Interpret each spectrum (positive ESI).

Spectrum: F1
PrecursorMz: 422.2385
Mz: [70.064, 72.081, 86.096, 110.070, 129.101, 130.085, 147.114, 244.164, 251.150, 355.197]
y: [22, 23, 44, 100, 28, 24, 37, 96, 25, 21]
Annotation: Tentative composition C20H32N5O5+. Another ion of the same compound would help confirm this. Observed at 2.9 min.
Peak formulas, by exact mass: 70.064 C4H8N+; 72.081 C4H10N+; 86.096 C5H12N+; 110.070 C5H8N3+; 129.101 C6H13N2O+; 130.085 C6H12NO2+; 244.164 C11H22N3O3+; 251.150 C12H19N4O2+; 355.197 C16H27N4O5+ (C4H5N lost)

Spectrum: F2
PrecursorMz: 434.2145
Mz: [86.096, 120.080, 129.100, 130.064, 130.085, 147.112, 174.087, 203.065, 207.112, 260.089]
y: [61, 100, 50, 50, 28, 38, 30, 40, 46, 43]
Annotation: Fragments with one fitting formula: 130.064 C9H8N+, 120.080 C8H10N+, 86.096 C5H12N+. Possible markers: 130.064 (indole methylene), 120.080 (phenylalanine immonium). No formula scored well. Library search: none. Observed at 2.7 min.

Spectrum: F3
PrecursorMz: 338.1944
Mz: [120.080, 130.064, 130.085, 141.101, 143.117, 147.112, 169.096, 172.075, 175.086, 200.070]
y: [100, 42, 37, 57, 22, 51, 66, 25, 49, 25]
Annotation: Tentative composition C16H29NNaO5+. Another ion of the same compound would help confirm this. Observed at 2.7 min.

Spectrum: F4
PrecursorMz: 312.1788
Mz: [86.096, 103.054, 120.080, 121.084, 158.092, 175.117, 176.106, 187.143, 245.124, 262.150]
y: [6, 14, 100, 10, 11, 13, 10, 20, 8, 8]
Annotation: Fragments with one fitting formula: 120.080 C8H10N+, 103.054 C8H7+, 86.096 C5H12N+. Possible markers: 120.080 (phenylalanine immonium). No formula scored well. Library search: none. Observed at 2.6 min.

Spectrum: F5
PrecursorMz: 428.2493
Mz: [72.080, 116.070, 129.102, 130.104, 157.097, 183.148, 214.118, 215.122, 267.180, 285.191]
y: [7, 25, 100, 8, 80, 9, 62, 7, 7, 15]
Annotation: [M+H]+ of C19H33N5O6; a weak lead is CC(C)C(NC(=O)CN)C(=O)NCC(=O)NC(C(=O)N1CCCC1C(=O)O)C(C)C or something close to it. Likely class: Polypeptides. Observed at 2.6 min.
Chance of each structure for C19H33N5O6 [M+H]+: 60% CC(C)C(NC(=O)CN)C(=O)NCC(=O)NC(C(=O)N1CCCC1C(=O)O)C(C)C; 40% not listed
Peak formulas, by exact mass: 72.080 C4H10N+; 116.070 C5H10NO2+; 129.102 C6H13N2O+; 157.097 C7H13N2O2+; 183.148 C10H19N2O+; 214.118 C9H16N3O3+; 285.191 C13H25N4O3+

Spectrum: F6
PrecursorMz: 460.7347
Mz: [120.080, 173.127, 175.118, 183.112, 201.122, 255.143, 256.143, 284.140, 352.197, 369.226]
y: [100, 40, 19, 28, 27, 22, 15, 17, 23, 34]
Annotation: Fragments with one fitting formula: 120.080 C8H10N+. Possible markers: 120.080 (phenylalanine immonium). No formula scored well. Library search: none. Observed at 3.3 min.

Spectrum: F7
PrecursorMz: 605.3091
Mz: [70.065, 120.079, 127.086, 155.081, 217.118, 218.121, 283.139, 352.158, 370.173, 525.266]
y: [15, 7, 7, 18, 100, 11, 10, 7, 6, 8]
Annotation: Fragments with one fitting formula: 127.086 C6H11N2O+, 70.065 C4H8N+. No formula scored well. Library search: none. Observed at 3.0 min.

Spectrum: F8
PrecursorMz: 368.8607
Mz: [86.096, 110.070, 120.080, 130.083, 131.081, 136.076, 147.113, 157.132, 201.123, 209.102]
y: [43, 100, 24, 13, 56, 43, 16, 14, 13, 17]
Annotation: Fragments with one fitting formula: 131.081 C5H11N2O2+, 120.080 C8H10N+, 110.070 C5H8N3+, 86.096 C5H12N+. Possible markers: 120.080 (phenylalanine immonium), 110.070 (histidine immonium), 86.096 (leucine or isoleucine immonium). No formula scored well. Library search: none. Observed at 2.9 min.

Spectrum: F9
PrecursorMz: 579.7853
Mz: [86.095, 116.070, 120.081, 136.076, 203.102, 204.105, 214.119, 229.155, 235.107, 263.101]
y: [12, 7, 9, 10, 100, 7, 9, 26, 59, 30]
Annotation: Fragments with one fitting formula: 136.076 C8H10NO+, 120.081 C8H10N+, 116.070 C5H10NO2+, 86.095 C5H12N+. No formula scored well. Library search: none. Observed at 3.2 min.

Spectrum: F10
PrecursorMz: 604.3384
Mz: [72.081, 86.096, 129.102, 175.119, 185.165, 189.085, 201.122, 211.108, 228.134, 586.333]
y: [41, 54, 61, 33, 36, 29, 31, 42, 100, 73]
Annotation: Fragments with one fitting formula: 129.102 C6H13N2O+, 86.096 C5H12N+, 72.081 C4H10N+. Possible markers: 86.096 (leucine or isoleucine immonium). No formula scored well. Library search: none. Observed at 3.2 min.

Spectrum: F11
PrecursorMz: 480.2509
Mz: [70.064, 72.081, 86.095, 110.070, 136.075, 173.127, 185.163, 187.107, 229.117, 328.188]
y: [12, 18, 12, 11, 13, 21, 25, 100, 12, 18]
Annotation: Fragments with one fitting formula: 86.095 C5H12N+, 72.081 C4H10N+. No formula scored well. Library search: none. Observed at 2.9 min.

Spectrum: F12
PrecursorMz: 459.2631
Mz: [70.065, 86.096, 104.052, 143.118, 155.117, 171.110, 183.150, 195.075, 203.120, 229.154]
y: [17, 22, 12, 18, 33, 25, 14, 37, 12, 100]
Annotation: Tentative composition C21H39N4O5S+. Observed at 3.2 min.
Chance of each structure for C21H38N4O5S [M+H]+: 5% CCC(C)C(NC(=O)C1CCCN1C(=O)C(NC(=O)C(N)CCSC)C(C)C)C(=O)O (in silico); 4% CCC(C)C(NC(=O)C1CCCN1C(=O)C(CCSC)NC(=O)C(N)C(C)C)C(=O)O (in silico); 3% CCCC(NC(=O)C(N)CCSC)C(=O)N1CCCC1C(=O)NC(C(=O)O)C(C)CC (in silico); 88% not listed
Peak formulas, by exact mass: 70.065 C4H8N+; 86.096 C5H12N+; 104.052 C4H10NS+; 143.118 C7H15N2O+; 155.117 C8H15N2O+; 195.075 C9H11N2O3+; 203.120 C9H19N2OS+; 229.154 C11H21N2O3+

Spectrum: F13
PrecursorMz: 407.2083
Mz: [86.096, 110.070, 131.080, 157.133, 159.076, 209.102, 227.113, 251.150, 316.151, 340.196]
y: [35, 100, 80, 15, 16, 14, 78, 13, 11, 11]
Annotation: Fragments with one fitting formula: 157.133 C8H17N2O+, 131.080 C5H11N2O2+, 86.096 C5H12N+. Possible markers: 86.096 (leucine or isoleucine immonium). Candidate ion formulas, none certain: C23H27N4O3+ 0.15. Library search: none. Observed at 3.0 min.

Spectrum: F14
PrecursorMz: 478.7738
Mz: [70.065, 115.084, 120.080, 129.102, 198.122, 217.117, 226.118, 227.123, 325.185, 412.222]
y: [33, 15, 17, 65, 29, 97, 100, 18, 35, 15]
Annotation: Fragments with one fitting formula: 120.080 C8H10N+, 70.065 C4H8N+. Possible markers: 120.080 (phenylalanine immonium), 70.065 (proline immonium). No formula scored well. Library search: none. Observed at 2.6 min.

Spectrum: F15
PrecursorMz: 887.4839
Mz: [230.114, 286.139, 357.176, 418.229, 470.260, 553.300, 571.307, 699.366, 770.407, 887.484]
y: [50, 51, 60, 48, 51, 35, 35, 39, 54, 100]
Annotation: Tentative composition C38H67N10O14+. Observed at 3.2 min.

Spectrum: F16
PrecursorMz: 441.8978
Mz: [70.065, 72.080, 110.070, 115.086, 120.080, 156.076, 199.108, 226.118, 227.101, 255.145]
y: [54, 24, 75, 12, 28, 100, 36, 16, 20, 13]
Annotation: Fragments with one fitting formula: 120.080 C8H10N+, 115.086 C5H11N2O+, 110.070 C5H8N3+, 72.080 C4H10N+, 70.065 C4H8N+. Possible markers: 120.080 (phenylalanine immonium), 110.070 (histidine immonium), 70.065 (proline immonium). No formula scored well. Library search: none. Observed at 2.7 min.

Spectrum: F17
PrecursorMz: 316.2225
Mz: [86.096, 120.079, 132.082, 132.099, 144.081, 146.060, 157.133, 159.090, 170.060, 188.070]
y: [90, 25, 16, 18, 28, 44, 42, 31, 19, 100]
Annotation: Ion C15H30N3O4+, likely [M+H]+ of C15H29N3O4; structure open. Observed at 3.1 min.
Chance of each structure for C15H29N3O4 [M+H]+: 13% Leu-Ala-Leu, CC(C)CC(N)C(=O)NC(C)C(=O)NC(CC(C)C)C(=O)O; 4% Leu-Ala-Ile, CCC(C)C(NC(=O)C(C)NC(=O)C(N)CC(C)C)C(=O)O; 4% Ile-Ala-Leu, CCC(C)C(N)C(=O)NC(C)C(=O)NC(CC(C)C)C(=O)O; 3% Ile-Ala-Ile, CCC(C)C(N)C(=O)NC(C)C(=O)NC(C(=O)O)C(C)CC; 76% not listed
Peak formulas, by exact mass: 86.096 C5H12N+; 120.079 C8H10N+; 146.060 C9H8NO+; 157.133 C8H17N2O+; 159.090 C10H11N2+

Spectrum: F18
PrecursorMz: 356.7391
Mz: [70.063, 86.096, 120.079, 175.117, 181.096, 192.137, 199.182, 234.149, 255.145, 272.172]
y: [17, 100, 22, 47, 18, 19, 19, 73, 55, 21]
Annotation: Fragments with one fitting formula: 86.096 C5H12N+. Possible markers: 86.096 (leucine or isoleucine immonium). No formula scored well. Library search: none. Observed at 3.0 min.

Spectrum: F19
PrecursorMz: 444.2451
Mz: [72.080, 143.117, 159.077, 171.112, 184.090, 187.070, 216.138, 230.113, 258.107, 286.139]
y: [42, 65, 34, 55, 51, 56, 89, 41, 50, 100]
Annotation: Fragments with one fitting formula: 72.080 C4H10N+. No formula scored well. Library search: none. Observed at 3.2 min.

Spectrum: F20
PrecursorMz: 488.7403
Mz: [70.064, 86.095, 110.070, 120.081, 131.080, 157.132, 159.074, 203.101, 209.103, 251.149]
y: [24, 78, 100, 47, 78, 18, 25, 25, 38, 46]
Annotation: Fragments with one fitting formula: 131.080 C5H11N2O2+, 120.081 C8H10N+, 110.070 C5H8N3+, 86.095 C5H12N+, 70.064 C4H8N+. Possible markers: 120.081 (phenylalanine immonium), 110.070 (histidine immonium), 86.095 (leucine or isoleucine immonium). No formula scored well. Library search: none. Observed at 3.2 min.

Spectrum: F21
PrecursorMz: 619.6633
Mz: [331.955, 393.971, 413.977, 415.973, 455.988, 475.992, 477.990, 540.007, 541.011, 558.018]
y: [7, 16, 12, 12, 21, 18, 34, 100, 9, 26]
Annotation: Reads as inorganic or metal-containing ion. Observed at 2.5 min.

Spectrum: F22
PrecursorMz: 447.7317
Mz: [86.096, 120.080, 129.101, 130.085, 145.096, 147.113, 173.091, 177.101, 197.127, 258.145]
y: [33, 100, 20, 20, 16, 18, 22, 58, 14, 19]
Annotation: Fragments with one fitting formula: 145.096 C6H13N2O2+, 120.080 C8H10N+, 86.096 C5H12N+. Possible markers: 120.080 (phenylalanine immonium), 86.096 (leucine or isoleucine immonium). No formula scored well. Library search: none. Observed at 2.9 min.

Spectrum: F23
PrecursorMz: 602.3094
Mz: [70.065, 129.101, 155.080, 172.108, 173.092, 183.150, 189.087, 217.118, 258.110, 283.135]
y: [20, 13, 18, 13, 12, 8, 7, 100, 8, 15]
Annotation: Fragments with one fitting formula: 70.065 C4H8N+. Possible markers: 70.065 (proline immonium). No formula scored well. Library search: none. Observed at 3.0 min.

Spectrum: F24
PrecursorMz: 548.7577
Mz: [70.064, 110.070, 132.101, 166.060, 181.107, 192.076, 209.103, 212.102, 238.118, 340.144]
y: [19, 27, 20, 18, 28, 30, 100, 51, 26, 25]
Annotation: Fragments with one fitting formula: 110.070 C5H8N3+, 70.064 C4H8N+. Possible markers: 110.070 (histidine immonium), 70.064 (proline immonium). No formula scored well. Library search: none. Observed at 3.3 min.

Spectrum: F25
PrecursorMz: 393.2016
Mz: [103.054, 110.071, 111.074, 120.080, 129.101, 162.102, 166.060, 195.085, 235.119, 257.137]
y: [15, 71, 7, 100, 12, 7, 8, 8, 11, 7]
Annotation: Fragments with one fitting formula: 120.080 C8H10N+, 103.054 C8H7+. Possible markers: 120.080 (phenylalanine immonium). No formula scored well. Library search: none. Observed at 3.2 min.

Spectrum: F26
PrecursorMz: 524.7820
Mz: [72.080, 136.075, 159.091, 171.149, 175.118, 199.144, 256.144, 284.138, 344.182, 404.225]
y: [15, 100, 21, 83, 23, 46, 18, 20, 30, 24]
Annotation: Fragments with one fitting formula: 171.149 C9H19N2O+, 72.080 C4H10N+. No formula scored well. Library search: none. Observed at 3.3 min.

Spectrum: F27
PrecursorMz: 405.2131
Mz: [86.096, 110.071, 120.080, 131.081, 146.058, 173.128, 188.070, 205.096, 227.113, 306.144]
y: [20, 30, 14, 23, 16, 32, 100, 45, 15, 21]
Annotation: Likely CC(C)C(N)C(=O)NC(C(=O)NC(Cc1c[nH]c2ccccc12)C(=O)O)C(C)O or a close isomer (C20H28N4O5, [M+H]+). Likely class: Polypeptides. Observed at 3.0 min.
Chance of each structure for C20H28N4O5 [M+H]+: 71% CC(C)C(N)C(=O)NC(C(=O)NC(Cc1c[nH]c2ccccc12)C(=O)O)C(C)O; 29% not listed
Peak formulas, by exact mass: 86.096 C5H12N+; 110.071 C5H8N3+; 120.080 C8H10N+; 131.081 C5H11N2O2+; 173.128 C8H17N2O2+; 188.070 C11H10NO2+; 205.096 C11H13N2O2+; 227.113 C9H15N4O3+

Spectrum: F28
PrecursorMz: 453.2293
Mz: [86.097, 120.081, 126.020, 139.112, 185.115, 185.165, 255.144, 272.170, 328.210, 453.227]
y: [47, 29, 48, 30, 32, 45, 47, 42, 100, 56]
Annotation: Ion C19H37N2O8S+, likely [M+H]+ of C19H36N2O8S; structure open. Observed at 3.0 min.
Chance of each structure for C19H36N2O8S [M+H]+: 22% C[N+](C)(C)CC(CC(=O)[O-])OC(=O)CCCCCCCCC(=O)NCCS(=O)(=O)O (in silico); 78% not listed
Peak formulas, by exact mass: 120.081 C8H10N+; 185.115 C10H17O3+; 185.165 C10H21N2O+; 255.144 C13H21NO4+•; 328.210 C17H30NO5+; 453.227 C19H37N2O8S+ precursor

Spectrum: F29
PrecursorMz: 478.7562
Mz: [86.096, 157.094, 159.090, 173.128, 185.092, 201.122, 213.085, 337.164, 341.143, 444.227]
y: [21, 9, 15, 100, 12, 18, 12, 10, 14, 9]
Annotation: Fragments with one fitting formula: 159.090 C10H11N2+, 86.096 C5H12N+. Possible markers: 159.090 (tryptophan immonium), 86.096 (leucine or isoleucine immonium). No formula scored well. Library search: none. Observed at 2.9 min.

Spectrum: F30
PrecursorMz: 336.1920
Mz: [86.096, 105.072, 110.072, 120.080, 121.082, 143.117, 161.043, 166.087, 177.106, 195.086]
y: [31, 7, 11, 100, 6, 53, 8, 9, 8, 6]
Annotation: [M+H]+ of C17H25N3O4; a weak lead is Gly-Leu-Phe, CC(C)CC(NC(=O)CN)C(=O)NC(Cc1ccccc1)C(=O)O or something close to it. Observed at 3.3 min.
Chance of each structure for C17H25N3O4 [M+H]+: 22% Gly-Ile-Phe, CCC(C)C(NC(=O)CN)C(=O)NC(Cc1ccccc1)C(=O)O; 19% Gly-Leu-Phe, CC(C)CC(NC(=O)CN)C(=O)NC(Cc1ccccc1)C(=O)O; 59% not listed
Peak formulas, by exact mass: 86.096 C5H12N+; 110.072 C5H8N3+; 120.080 C8H10N+; 143.117 C7H15N2O+

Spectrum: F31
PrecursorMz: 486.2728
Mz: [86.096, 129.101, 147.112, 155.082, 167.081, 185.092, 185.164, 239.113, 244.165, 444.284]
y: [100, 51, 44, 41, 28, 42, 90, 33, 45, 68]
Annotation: Fragments with one fitting formula: 147.112 C6H15N2O2+, 86.096 C5H12N+. Possible markers: 86.096 (leucine or isoleucine immonium). No formula scored well. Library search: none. Observed at 2.7 min.

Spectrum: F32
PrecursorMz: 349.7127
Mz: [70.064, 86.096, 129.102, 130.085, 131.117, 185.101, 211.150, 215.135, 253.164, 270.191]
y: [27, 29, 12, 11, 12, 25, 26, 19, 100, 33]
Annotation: Fragments with one fitting formula: 131.117 C6H15N2O+, 129.102 C6H13N2O+, 86.096 C5H12N+, 70.064 C4H8N+. Possible markers: 86.096 (leucine or isoleucine immonium), 70.064 (proline immonium). No formula scored well. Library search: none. Observed at 2.9 min.

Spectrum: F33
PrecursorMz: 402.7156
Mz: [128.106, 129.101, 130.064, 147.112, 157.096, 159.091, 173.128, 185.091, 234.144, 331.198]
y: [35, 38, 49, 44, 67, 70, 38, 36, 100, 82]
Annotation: Fragments with one fitting formula: 159.091 C10H11N2+, 147.112 C6H15N2O2+, 130.064 C9H8N+. Possible markers: 159.091 (tryptophan immonium), 130.064 (indole methylene). No formula scored well. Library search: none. Observed at 2.6 min.

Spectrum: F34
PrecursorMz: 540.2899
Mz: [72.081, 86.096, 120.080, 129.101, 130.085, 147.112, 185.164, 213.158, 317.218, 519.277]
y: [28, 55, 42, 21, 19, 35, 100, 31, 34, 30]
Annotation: Fragments with one fitting formula: 120.080 C8H10N+, 86.096 C5H12N+, 72.081 C4H10N+. Possible markers: 120.080 (phenylalanine immonium). No formula scored well. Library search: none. Observed at 3.1 min.

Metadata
Source: Acinonyx jubatus
Acquired on: maXis
Study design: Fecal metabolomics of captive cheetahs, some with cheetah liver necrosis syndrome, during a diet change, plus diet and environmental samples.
Sample: material: feces; treatment: pre-transition diet; health: healthy
Data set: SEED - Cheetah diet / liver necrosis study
Keywords: cheetah, liver, diet, food, fecal
